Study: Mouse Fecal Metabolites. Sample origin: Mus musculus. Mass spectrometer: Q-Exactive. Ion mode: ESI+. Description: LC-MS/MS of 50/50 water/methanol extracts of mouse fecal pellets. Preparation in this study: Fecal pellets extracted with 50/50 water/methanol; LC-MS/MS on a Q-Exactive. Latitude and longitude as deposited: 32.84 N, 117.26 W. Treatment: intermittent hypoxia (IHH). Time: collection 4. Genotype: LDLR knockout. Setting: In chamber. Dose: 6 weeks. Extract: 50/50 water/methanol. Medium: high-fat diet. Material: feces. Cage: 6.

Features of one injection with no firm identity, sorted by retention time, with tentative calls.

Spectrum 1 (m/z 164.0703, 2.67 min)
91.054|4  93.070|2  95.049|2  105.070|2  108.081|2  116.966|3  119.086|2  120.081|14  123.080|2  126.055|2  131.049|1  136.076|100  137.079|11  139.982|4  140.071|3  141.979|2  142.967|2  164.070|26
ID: Tentatively Tyrosine, NC(Cc1ccc(O)cc1)C(=O)O or a related isomer (C9H11NO3, [M+H-H2O]+).
Fragment ions: m/z 120.081 C8H10N+ (CO2 lost) | m/z 136.076 C8H10NO+ (CO lost) | m/z 164.070 C9H10NO2+ precursor
Chance of each structure for C9H11NO3 [M+H-H2O]+: Tyrosine, NC(Cc1ccc(O)cc1)C(=O)O, p=7% | 3-Hydroxyphenylalanine, NC(Cc1cccc(O)c1)C(=O)O, p=3% | other, p=90%

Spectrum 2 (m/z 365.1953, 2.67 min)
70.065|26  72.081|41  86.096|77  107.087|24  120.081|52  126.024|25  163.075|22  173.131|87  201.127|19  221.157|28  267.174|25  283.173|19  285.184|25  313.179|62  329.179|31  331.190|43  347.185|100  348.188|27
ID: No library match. No confident formula. Mass differences fit H2O to 347.185. Small ions: 120.081 C8H10N+, 107.087 C8H11+, 86.096 C5H12N+, 72.081 C4H10N+, 70.065 C4H8N+.

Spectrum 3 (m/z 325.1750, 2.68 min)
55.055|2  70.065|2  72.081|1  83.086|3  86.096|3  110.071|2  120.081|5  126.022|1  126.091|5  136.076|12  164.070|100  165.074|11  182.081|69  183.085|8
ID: Tentative composition C16H25N2O5+. The call may need more than this one scan.
Fragment ions: m/z 120.081 C8H10N+ | m/z 126.091 C7H12NO+ | m/z 136.076 C8H10NO+ | m/z 164.070 C9H10NO2+ | m/z 182.081 C9H12NO3+

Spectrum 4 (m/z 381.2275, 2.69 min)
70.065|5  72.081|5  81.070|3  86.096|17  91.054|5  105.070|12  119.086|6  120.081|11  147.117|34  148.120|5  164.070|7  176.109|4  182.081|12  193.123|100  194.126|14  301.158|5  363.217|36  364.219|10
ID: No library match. Formula candidates: C22H29N4O2+ (score 0.48, explains 87%). Mass differences fit H2O to 363.217. Small ions: 147.117 C11H15+, 120.081 C8H10N+, 119.086 C9H11+, 105.070 C8H9+, 86.096 C5H12N+, 72.081 C4H10N+, 70.065 C4H8N+.

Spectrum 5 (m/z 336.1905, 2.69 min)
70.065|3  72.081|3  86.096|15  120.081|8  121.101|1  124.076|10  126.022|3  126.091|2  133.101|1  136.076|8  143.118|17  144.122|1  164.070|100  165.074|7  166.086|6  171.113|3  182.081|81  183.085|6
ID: Tentatively Gly-Leu-Phe, CC(C)CC(NC(=O)CN)C(=O)NC(Cc1ccccc1)C(=O)O or a related isomer (C17H25N3O4, [M+H]+).
Fragment ions: m/z 86.096 C5H12N+ | m/z 120.081 C8H10N+ | m/z 124.076 C7H10NO+ | m/z 136.076 C8H10NO+ | m/z 143.118 C7H15N2O+ | m/z 164.070 C9H10NO2+ | m/z 166.086 C9H12NO2+ | m/z 182.081 C9H12NO3+
Chance of each structure for C17H25N3O4 [M+H]+: Gly-Leu-Phe, CC(C)CC(NC(=O)CN)C(=O)NC(Cc1ccccc1)C(=O)O, p=14% | Leu-Gly-Phe, CC(C)CC(N)C(=O)NCC(=O)NC(Cc1ccccc1)C(=O)O, p=4% | Gly-Ile-Phe, CCC(C)C(NC(=O)CN)C(=O)NC(Cc1ccccc1)C(=O)O, p=4% | other, p=78%

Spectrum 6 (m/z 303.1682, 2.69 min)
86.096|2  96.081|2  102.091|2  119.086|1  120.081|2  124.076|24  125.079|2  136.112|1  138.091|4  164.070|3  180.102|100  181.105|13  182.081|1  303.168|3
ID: Tentative composition C17H23N2O3+.
Fragment ions: m/z 124.076 C7H10NO+ | m/z 180.102 C10H14NO2+ | m/z 303.168 C17H23N2O3+ precursor

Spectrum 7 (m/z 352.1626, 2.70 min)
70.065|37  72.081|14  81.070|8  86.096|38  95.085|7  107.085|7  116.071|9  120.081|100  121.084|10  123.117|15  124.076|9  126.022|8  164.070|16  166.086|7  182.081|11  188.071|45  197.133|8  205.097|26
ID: [M+H]+ of C20H21N3O3; probably H-phe-trp-oh, NC(Cc1ccccc1)C(=O)NC(Cc1c[nH]c2ccccc12)C(=O)O or a near isomer.
Fragment ions: m/z 70.065 C4H8N+ | m/z 72.081 C4H10N+ | m/z 81.070 C6H9+ | m/z 86.096 C5H12N+ | m/z 95.085 C7H11+ | m/z 107.085 C8H11+ | m/z 116.071 C5H10NO2+ | m/z 120.081 C8H10N+ | m/z 123.117 C9H15+ | m/z 124.076 C7H10NO+ | m/z 164.070 C9H10NO2+ | m/z 166.086 C9H12NO2+ | m/z 182.081 C9H12NO3+ | m/z 188.071 C11H10NO2+ | m/z 197.133 C15H17+ | m/z 205.097 C11H13N2O2+
Chance of each structure for C20H21N3O3 [M+H]+: H-phe-trp-oh, NC(Cc1ccccc1)C(=O)NC(Cc1c[nH]c2ccccc12)C(=O)O, p=79% | other, p=21%

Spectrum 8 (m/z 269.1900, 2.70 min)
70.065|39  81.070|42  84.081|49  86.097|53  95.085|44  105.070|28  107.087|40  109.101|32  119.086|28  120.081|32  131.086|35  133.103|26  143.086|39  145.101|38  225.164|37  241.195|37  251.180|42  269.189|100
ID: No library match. No confident formula. Mass differences fit H2O to 251.180, CO to 241.195. Small ions: 145.101 C11H13+, 143.086 C11H11+, 131.086 C10H11+, 119.086 C9H11+, 109.101 C8H13+, 107.087 C8H11+, 105.070 C8H9+, 95.085 C7H11+, 81.070 C6H9+.

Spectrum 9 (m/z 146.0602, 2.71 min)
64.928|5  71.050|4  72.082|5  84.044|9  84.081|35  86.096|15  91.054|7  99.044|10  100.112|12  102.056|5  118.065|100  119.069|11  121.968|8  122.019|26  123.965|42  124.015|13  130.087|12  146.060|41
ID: Ion formula C9H8NO+; adduct and structure open. Much of the strong signal is not assigned to this ion.

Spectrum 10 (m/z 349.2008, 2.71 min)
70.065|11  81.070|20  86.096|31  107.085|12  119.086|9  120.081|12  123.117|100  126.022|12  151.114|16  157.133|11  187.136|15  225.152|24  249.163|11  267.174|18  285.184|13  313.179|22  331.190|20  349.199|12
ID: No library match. Formula candidates: C21H25N4O+ (score 0.09, explains 89%). Mass differences fit H2O to 331.190, 2 H2O to 313.179, CH2O2 + H2O to 285.184. Small ions: 123.117 C9H15+, 120.081 C8H10N+, 119.086 C9H11+, 107.085 C8H11+, 86.096 C5H12N+, 81.070 C6H9+, 70.065 C4H8N+.

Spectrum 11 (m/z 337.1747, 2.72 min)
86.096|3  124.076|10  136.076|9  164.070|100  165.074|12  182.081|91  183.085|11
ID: C17H25N2O5+; most likely C17H24N2O5 as [M+H]+. No structure assigned. This scan alone may not settle the call.
Fragment ions: m/z 124.076 C7H10NO+ | m/z 136.076 C8H10NO+ | m/z 164.070 C9H10NO2+ | m/z 182.081 C9H12NO3+

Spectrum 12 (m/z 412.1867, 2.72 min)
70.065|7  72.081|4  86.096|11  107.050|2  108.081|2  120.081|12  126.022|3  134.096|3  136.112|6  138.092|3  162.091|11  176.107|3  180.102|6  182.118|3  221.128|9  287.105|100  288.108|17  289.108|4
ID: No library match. Formula candidates: C22H26N3O5+ (score 0.47, explains 89%). Small ions: 136.112 C9H14N+, 120.081 C8H10N+, 86.096 C5H12N+, 70.065 C4H8N+.

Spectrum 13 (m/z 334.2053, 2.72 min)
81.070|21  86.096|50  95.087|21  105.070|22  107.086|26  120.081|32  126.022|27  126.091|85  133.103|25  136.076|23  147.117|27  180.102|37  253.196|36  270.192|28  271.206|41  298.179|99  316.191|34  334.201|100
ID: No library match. No confident formula. Small ions: 147.117 C11H15+, 120.081 C8H10N+, 107.086 C8H11+, 105.070 C8H9+, 95.087 C7H11+, 86.096 C5H12N+, 81.070 C6H9+.

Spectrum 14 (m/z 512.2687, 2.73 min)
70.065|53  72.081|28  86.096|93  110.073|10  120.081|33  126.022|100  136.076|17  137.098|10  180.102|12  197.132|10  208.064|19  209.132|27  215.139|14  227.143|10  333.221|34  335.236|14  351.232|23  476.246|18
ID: Ion formula C26H42NO7S+; adduct and structure open. Likely class: Steroids and steroid derivatives. This scan alone may not settle the call.
Fragment ions: m/z 70.065 C4H8N+ | m/z 72.081 C4H10N+ | m/z 86.096 C5H12N+ | m/z 120.081 C8H10N+ | m/z 126.022 C2H8NO3S+ | m/z 136.076 C8H10NO+ | m/z 180.102 C10H14NO2+ | m/z 197.132 C15H17+ | m/z 208.064 C7H14NO4S+ | m/z 209.132 C16H17+ | m/z 227.143 C16H19O+ | m/z 333.221 C24H29O+ | m/z 335.236 C24H31O+ | m/z 351.232 C24H31O2+ | m/z 476.246 C26H38NO5S+ (2 H2O lost)

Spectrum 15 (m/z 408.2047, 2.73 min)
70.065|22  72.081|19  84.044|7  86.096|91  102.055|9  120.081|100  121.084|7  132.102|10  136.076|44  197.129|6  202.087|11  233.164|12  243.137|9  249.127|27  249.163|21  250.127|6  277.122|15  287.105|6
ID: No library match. No confident formula. Small ions: 120.081 C8H10N+, 102.055 C4H8NO2+, 86.096 C5H12N+, 84.044 C4H6NO+, 72.081 C4H10N+, 70.065 C4H8N+.

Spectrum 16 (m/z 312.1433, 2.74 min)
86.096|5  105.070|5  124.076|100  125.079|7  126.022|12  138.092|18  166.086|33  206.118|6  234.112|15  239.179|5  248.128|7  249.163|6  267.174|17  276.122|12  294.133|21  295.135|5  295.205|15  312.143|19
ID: C15H22NO6+; most likely C15H21NO6 as [M+H]+. No structure assigned.
Fragment ions: m/z 86.096 C5H12N+ | m/z 105.070 C8H9+ | m/z 124.076 C7H10NO+ | m/z 138.092 C8H12NO+ | m/z 166.086 C9H12NO2+ | m/z 206.118 C12H16NO2+ | m/z 234.112 C13H16NO3+ (C2H6O3 lost) | m/z 248.128 C14H18NO3+ (CH2O2 + H2O lost) | m/z 276.122 C15H18NO4+ (2 H2O lost) | m/z 294.133 C15H20NO5+ (H2O lost) | m/z 312.143 C15H22NO6+ precursor
Chance of each structure for C15H21NO6 [M+H]+: Domoic acid, CC(=CC=CC(C)C(=O)O)C1CNC(C(=O)O)C1CC(=O)O, p=14% | other, p=86%

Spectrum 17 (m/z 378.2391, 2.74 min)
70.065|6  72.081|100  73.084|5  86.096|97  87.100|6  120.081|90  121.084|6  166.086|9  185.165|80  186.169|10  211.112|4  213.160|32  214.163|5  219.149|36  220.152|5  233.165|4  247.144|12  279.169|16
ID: Tentatively Val-Ile-Phe, CCC(C)C(NC(=O)C(N)C(C)C)C(=O)NC(Cc1ccccc1)C(=O)O or a related isomer (C20H31N3O4, [M+H]+). Likely class: Polypeptides.
Fragment ions: m/z 70.065 C4H8N+ | m/z 72.081 C4H10N+ | m/z 86.096 C5H12N+ | m/z 120.081 C8H10N+ | m/z 166.086 C9H12NO2+ | m/z 185.165 C10H21N2O+ | m/z 213.160 C11H21N2O2+ | m/z 219.149 C13H19N2O+ | m/z 247.144 C14H19N2O2+ | m/z 279.169 C15H23N2O3+ (C5H9NO lost)
Chance of each structure for C20H31N3O4 [M+H]+: Val-Leu-Phe, CC(C)CC(NC(=O)C(N)C(C)C)C(=O)NC(Cc1ccccc1)C(=O)O, p=19% | Val-Ile-Phe, CCC(C)C(NC(=O)C(N)C(C)C)C(=O)NC(Cc1ccccc1)C(=O)O, p=8% | other, p=73%

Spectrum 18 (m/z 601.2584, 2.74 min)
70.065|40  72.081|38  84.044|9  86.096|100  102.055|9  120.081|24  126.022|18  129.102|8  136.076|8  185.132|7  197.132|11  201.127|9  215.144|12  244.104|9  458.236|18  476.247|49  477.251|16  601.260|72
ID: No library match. No confident formula. Small ions: 120.081 C8H10N+, 102.055 C4H8NO2+, 86.096 C5H12N+, 84.044 C4H6NO+, 72.081 C4H10N+, 70.065 C4H8N+.

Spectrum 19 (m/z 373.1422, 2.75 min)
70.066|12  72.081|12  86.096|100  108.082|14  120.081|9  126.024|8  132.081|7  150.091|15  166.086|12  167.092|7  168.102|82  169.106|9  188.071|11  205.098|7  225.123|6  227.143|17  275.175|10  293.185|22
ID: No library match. Formula candidates: C16H25N2O6S+ (score 0.21, explains 95%). Mass differences fit SO3 to 293.185. Small ions: 132.081 C9H10N+, 120.081 C8H10N+, 108.082 C7H10N+, 86.096 C5H12N+, 72.081 C4H10N+, 70.066 C4H8N+.

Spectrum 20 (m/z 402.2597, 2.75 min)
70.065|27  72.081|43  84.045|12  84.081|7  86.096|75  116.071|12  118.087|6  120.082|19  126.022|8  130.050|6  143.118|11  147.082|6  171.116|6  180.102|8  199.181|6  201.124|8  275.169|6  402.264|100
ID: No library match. Formula candidates: C19H36N3O6+ (score 0.16, explains 83%). Small ions: 130.050 C5H8NO3+, 118.087 C5H12NO2+, 116.071 C5H10NO2+, 86.096 C5H12N+, 84.081 C5H10N+, 84.045 C4H6NO+, 72.081 C4H10N+, 70.065 C4H8N+.

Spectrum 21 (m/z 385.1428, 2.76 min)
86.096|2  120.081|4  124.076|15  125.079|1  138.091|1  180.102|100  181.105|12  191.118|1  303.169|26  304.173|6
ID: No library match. Formula candidates: C17H25N2O6S+ (score 0.22, explains 89%).

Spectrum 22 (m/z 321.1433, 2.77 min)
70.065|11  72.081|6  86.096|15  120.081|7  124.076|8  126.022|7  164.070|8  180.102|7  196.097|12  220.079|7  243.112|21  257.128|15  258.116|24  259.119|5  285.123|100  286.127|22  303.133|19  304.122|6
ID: C16H21N2O5+; most likely C16H20N2O5 as [M+H]+. No structure assigned.
Fragment ions: m/z 70.065 C4H8N+ | m/z 72.081 C4H10N+ | m/z 86.096 C5H12N+ | m/z 120.081 C8H10N+ | m/z 124.076 C7H10NO+ | m/z 164.070 C9H10NO2+ | m/z 180.102 C10H14NO2+ | m/z 196.097 C10H14NO3+ | m/z 243.112 C14H15N2O2+ (C2H6O3 lost) | m/z 257.128 C15H17N2O2+ (CH2O2 + H2O lost) | m/z 285.123 C16H17N2O3+ (2 H2O lost) | m/z 303.133 C16H19N2O4+ (H2O lost)

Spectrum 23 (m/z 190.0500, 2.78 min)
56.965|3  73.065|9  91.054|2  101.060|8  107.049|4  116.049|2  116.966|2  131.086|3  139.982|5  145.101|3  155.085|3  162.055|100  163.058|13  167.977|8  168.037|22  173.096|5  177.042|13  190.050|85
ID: C10H8NO3+; most likely C10H7NO3 as [M+H]+. No structure assigned. This scan alone may not settle the call.
Fragment ions: m/z 162.055 C9H8NO2+ (CO lost) | m/z 177.042 C9H7NO3+• | m/z 190.050 C10H8NO3+ precursor
Chance of each structure for C10H7NO3 [M+H]+: Kynurenic acid, O=C(O)c1cc(=O)c2ccccc2[nH]1, p=44% | 8-hydroxy-2-quinolinecarboxylic acid, O=C(O)c1ccc2cccc(O)c2n1, p=10% | 7-hydroxyquinoline-2-carboxylic acid, O=C(O)c1ccc2ccc(O)cc2n1, p=3% | other, p=43%

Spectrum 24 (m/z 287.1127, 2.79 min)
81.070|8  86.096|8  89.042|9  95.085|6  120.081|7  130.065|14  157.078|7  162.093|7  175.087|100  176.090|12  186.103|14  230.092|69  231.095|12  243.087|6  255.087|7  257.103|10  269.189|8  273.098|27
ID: Tentative composition C14H15N4O3+.
Fragment ions: m/z 81.070 C6H9+ | m/z 95.085 C7H11+ | m/z 120.081 C8H10N+ | m/z 130.065 C9H8N+ | m/z 175.087 C10H11N2O+ | m/z 186.103 C11H12N3+ | m/z 230.092 C12H12N3O2+ (C2H3NO lost) | m/z 243.087 C12H11N4O2+ (C2H4O lost) | m/z 255.087 C13H11N4O2+ (CH4O lost) | m/z 257.103 C13H13N4O2+ (CH2O lost) | m/z 273.098 C13H13N4O3+ (CH2 lost)

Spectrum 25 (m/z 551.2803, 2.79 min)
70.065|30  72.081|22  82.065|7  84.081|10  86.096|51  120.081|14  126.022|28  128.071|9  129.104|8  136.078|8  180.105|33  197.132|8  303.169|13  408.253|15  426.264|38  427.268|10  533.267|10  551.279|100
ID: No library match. No confident formula. Mass differences fit H2O to 533.267. Small ions: 120.081 C8H10N+, 86.096 C5H12N+, 84.081 C5H10N+, 82.065 C5H8N+, 72.081 C4H10N+, 70.065 C4H8N+.
